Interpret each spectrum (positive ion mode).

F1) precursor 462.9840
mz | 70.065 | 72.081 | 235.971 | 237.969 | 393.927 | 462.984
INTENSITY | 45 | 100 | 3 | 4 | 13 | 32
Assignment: By mass alone: 72.081 C4H10N+, 70.065 C4H8N+. No confident formula. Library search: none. Observed at 8.0 min.

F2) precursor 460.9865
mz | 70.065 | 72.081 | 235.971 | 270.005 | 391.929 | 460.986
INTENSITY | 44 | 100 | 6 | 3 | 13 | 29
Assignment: By mass alone: 72.081 C4H10N+, 70.065 C4H8N+. No confident formula. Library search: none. Observed at 8.0 min.

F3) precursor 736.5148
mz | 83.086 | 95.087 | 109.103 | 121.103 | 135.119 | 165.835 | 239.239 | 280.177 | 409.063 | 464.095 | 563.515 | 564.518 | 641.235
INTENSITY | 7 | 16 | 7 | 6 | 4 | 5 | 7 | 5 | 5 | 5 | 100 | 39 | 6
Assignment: Best ion formula, uncertain: C38H75NO10P+. Observed at 8.6 min.
Peak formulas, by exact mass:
- 83.086 = C6H11+
- 563.515 = C33H72O4P+

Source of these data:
Source: Burkholderia
Mass spectrometer: Orbitrap ID-X
Preparation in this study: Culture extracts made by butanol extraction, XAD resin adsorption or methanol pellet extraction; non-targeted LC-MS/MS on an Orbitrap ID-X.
Run details: extract: methanol pellet extraction; method: Orbitrap ID-X LC-MS/MS
Data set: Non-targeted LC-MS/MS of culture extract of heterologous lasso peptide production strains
